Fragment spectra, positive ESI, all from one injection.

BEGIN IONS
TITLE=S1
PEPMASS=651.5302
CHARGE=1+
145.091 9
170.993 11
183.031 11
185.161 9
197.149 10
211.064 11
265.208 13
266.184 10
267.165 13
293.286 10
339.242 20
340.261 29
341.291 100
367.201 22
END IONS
Ion formula C43H71O4+; adduct and structure open. A better scan would help confirm this. Some main peaks are unassigned, so the spectrum may be mixed. Observed at 44.8 min.

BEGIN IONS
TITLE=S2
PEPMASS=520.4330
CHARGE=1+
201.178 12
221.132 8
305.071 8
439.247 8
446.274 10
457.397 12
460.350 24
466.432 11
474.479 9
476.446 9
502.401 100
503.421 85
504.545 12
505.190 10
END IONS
Ion formula probably C32H58NO4+. A better scan would help confirm this. Observed at 44.3 min.

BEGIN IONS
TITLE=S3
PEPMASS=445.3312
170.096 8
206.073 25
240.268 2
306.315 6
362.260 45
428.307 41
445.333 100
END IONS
Mass differences fit NH3 to 428.307. Candidate ion formulas, none certain: C28H46ClN2+ (score 0.58, explains 97%). If right, neutral C28H45ClN2, [M+H]+. If C28H46ClN2+: assigned ions: 428.307 C28H43ClN+, 362.260 C23H37ClN+, 306.315 C21H40N+, 240.268 C16H34N+, 206.073 C12H13ClN+, 170.096 C12H12N+. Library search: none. Observed at 43.3 min.

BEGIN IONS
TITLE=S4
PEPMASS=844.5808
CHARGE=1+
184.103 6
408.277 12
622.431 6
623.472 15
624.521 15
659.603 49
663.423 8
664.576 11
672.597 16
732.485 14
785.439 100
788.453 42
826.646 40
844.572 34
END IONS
Ion formula probably C49H83NO8P+. A better scan would help confirm this. Some main peaks are unassigned, so the spectrum may be mixed. Observed at 43.2 min.

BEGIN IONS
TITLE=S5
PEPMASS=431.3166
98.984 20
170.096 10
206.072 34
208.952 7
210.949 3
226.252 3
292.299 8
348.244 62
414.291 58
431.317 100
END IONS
Mass differences fit NH3 to 414.291. Small ions: 170.096 C12H12N+. Candidate ion formulas, none certain: C27H44ClN2+ (score 0.38, explains 75%). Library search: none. Observed at 43.3 min.

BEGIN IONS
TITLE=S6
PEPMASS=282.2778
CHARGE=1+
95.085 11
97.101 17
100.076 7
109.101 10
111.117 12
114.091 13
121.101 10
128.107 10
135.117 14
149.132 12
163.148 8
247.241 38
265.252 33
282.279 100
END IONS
A weak lead: FA 18:1 amide, C18H35NO, [M+H]+. Observed at 42.9 min.
Annotated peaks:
- 282.279 precursor
- 265.252 C18H33O+ (NH3 lost)
- 247.241 C18H31+ (H2O + NH3 lost)
- 149.132 C11H17+
- 135.117 C10H15+
- 128.107 C7H14NO+
- 121.101 C9H13+
- 114.091 C6H12NO+
- 111.117 C8H15+
- 109.101 C8H13+
- 100.076 C5H10NO+
- 97.101 C7H13+
- 95.085 C7H11+

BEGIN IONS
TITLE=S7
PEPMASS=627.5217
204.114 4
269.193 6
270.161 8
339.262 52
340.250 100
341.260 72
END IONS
Ion formula probably C41H69O4+. The selected precursor is its M+2 isotope peak. Observed at 44.6 min.

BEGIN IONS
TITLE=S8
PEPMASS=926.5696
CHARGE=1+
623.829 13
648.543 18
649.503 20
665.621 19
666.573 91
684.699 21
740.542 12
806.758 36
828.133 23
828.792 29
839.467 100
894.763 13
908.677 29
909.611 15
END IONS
Ion formula probably C49H85NO13P+. Observed at 43.4 min.
Annotated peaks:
- 839.467 C44H72O13P+ (C5H13N lost)
- 665.621 C46H81O2+
- 649.503 C39H69O7+

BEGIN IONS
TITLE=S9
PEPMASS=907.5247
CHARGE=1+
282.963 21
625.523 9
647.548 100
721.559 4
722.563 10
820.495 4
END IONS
C47H81NaO13P+; most likely C47H81O13P as [M+Na]+. No structure assigned. Likely class: Glycerophospholipids. A better scan would help confirm this. Observed at 44.5 min.
Annotated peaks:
- 647.548 C39H77NaO3P+

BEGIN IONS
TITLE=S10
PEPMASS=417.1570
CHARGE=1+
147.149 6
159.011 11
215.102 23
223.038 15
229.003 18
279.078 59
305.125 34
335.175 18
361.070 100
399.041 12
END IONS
Ion formula probably C19H31O6P2+. A better scan would help confirm this. Observed at 42.5 min.

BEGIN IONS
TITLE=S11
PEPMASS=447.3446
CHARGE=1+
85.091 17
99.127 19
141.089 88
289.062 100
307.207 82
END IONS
Ion formula probably C28H47O4+. A better scan would help confirm this. Some main peaks are unassigned, so the spectrum may be mixed. Observed at 43.7 min.

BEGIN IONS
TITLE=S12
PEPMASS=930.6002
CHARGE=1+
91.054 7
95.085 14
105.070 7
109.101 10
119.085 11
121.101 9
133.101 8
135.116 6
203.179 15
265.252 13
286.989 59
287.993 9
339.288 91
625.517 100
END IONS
A weak lead: PI 40:5, C49H85O13P, [M+NH4]+. Observed at 44.7 min.
Annotated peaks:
- 339.288 C21H39O3+
- 265.252 C18H33O+
- 203.179 C15H23+
- 135.116 C10H15+
- 133.101 C10H13+
- 121.101 C9H13+
- 119.085 C9H11+
- 109.101 C8H13+
- 105.070 C8H9+
- 95.085 C7H11+
- 91.054 C7H7+

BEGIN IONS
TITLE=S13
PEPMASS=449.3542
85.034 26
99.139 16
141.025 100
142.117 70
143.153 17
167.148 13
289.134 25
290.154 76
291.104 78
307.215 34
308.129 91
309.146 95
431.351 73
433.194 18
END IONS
Small ions: 143.153 C8H19N2+. Formula: undetermined. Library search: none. Observed at 42.8 min.

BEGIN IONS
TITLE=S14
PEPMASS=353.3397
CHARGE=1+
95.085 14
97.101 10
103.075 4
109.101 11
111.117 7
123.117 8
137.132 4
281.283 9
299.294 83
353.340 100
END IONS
Ion formula probably C23H45O2+. Observed at 44.0 min.
Annotated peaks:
- 353.340 precursor
- 299.294 C19H39O2+ (C4H6 lost)
- 281.283 C19H37O+ (C4H8O lost)
- 137.132 C10H17+
- 123.117 C9H15+
- 111.117 C8H15+
- 109.101 C8H13+
- 103.075 C5H11O2+
- 97.101 C7H13+
- 95.085 C7H11+

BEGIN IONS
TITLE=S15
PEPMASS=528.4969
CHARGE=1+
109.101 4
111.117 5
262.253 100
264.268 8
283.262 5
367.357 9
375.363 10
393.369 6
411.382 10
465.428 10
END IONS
Ion formula probably C32H66NO4+. Observed at 42.8 min.
Annotated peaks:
- 465.428 C30H57O3+ (C2H9NO lost)
- 411.382 C26H51O3+
- 367.357 C24H47O2+
- 283.262 C18H35O2+
- 264.268 C18H34N+
- 262.253 C18H32N+
- 111.117 C8H15+
- 109.101 C8H13+

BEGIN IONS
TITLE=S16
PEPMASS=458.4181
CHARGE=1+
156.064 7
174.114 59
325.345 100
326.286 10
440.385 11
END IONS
Ion formula probably C27H56NO4+. Observed at 42.7 min.
Annotated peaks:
- 325.345 C22H45O+

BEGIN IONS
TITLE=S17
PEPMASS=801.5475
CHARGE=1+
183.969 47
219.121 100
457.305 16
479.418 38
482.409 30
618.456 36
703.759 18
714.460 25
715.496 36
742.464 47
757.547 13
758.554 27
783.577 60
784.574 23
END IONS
Ion formula probably C48H73N4O6+. Another ion of the same compound would help confirm this. Observed at 44.2 min.

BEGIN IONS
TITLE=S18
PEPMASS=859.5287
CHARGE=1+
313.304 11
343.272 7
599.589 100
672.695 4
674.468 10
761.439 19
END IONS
Ion formula probably C45H80O13P+. A better scan would help confirm this. Some main peaks are unassigned, so the spectrum may be mixed. Observed at 44.1 min.

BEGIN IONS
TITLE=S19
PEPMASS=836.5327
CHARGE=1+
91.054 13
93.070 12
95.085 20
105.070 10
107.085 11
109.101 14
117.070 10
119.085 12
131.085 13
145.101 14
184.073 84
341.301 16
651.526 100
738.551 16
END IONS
Small ions: 145.101 C11H13+, 131.085 C10H11+, 119.085 C9H11+, 117.070 C9H9+, 109.101 C8H13+, 107.085 C8H11+, 105.070 C8H9+, 95.085 C7H11+, 93.070 C7H9+, 91.054 C7H7+. Formula: undetermined. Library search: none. Observed at 43.8 min.

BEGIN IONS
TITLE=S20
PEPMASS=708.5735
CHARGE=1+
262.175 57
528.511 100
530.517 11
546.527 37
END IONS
Ion formula probably C42H78NO7+. A better scan would help confirm this. Observed at 42.9 min.

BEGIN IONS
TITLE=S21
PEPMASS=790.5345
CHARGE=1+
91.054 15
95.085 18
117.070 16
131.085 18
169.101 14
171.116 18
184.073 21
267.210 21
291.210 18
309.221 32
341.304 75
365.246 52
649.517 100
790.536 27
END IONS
Ion formula probably C45H77NO8P+. Observed at 42.9 min.
Annotated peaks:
- 790.536 precursor
- 649.517 C43H69O4+
- 365.246 C25H33O2+
- 341.304 C21H41O3+
- 309.221 C22H29O+
- 291.210 C22H27+
- 267.210 C20H27+
- 184.073 C5H15NO4P+
- 171.116 C13H15+
- 169.101 C13H13+
- 131.085 C10H11+
- 117.070 C9H9+
- 95.085 C7H11+
- 91.054 C7H7+

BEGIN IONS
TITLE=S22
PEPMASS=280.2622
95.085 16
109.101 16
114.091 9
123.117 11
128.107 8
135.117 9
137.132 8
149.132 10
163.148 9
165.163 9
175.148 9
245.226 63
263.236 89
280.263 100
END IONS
Likely the lipid FA 18:2 amide (C18H33NO, [M+H]+). Observed at 43.9 min.
Annotated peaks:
- 280.263 precursor
- 263.236 C18H31O+ (NH3 lost)
- 245.226 C18H29+ (H2O + NH3 lost)
- 165.163 C12H21+
- 163.148 C12H19+
- 149.132 C11H17+
- 137.132 C10H17+
- 135.117 C10H15+
- 128.107 C7H14NO+
- 123.117 C9H15+
- 114.091 C6H12NO+
- 109.101 C8H13+
- 95.085 C7H11+

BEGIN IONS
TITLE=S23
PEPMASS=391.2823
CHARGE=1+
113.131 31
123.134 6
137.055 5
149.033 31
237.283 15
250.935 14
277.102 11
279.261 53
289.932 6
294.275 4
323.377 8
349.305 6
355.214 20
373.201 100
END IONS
Ion formula probably C24H39O4+. A better scan would help confirm this. Some main peaks are unassigned, so the spectrum may be mixed. Observed at 44.0 min.

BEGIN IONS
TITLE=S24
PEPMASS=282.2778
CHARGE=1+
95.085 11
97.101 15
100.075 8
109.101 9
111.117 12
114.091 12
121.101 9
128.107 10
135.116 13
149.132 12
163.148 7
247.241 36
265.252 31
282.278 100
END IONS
A weak lead: FA 18:1 amide, C18H35NO, [M+H]+. Observed at 44.0 min.
Annotated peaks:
- 282.278 precursor
- 265.252 C18H33O+ (NH3 lost)
- 247.241 C18H31+ (H2O + NH3 lost)
- 149.132 C11H17+
- 135.116 C10H15+
- 128.107 C7H14NO+
- 121.101 C9H13+
- 114.091 C6H12NO+
- 111.117 C8H15+
- 109.101 C8H13+
- 100.075 C5H10NO+
- 97.101 C7H13+
- 95.085 C7H11+

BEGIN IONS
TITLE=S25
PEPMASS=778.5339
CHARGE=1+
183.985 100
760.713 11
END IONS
Ion formula probably C44H77NO8P+. A better scan would help confirm this. Some main peaks are unassigned, so the spectrum may be mixed. Observed at 44.8 min.

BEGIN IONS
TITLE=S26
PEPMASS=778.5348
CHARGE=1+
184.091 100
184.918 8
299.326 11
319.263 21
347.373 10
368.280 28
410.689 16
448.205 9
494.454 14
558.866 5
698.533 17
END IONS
Ion formula probably C44H77NO8P+. Some main peaks are unassigned, so the spectrum may be mixed. Observed at 43.8 min.

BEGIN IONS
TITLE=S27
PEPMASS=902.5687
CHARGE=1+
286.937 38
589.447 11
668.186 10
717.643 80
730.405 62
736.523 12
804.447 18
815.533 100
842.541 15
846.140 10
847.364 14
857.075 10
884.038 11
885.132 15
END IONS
Ion formula probably C47H85NO13P+. Another ion of the same compound would help confirm this. Observed at 44.4 min.

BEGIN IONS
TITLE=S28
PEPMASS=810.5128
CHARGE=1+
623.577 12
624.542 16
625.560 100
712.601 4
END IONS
Ion formula probably C44H75NO10P+. The selected precursor is its M+2 isotope peak. Observed at 43.0 min.

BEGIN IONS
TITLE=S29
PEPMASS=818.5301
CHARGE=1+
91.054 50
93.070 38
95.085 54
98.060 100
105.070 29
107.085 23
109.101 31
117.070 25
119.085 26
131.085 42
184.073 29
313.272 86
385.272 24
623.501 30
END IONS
Small ions: 131.085 C10H11+, 119.085 C9H11+, 117.070 C9H9+, 109.101 C8H13+, 107.085 C8H11+, 105.070 C8H9+, 98.060 C5H8NO+, 95.085 C7H11+, 93.070 C7H9+, 91.054 C7H7+. Commonly read as 91.054 (benzyl or tropylium), though other structures fit. Formula: undetermined. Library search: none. Observed at 43.1 min.

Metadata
Organism or sample type: Mus musculus
Acquired on: LTQ Orbitrap Velos
This injection: material: brain cortex; time: 2 days; strain: C57BL/6J; method: LC-MS/MS lipidomics, positive mode, C18 150 mm; extract: MPLEx chloroform/methanol, lipid phase; treatment: mock (PBS)
Project: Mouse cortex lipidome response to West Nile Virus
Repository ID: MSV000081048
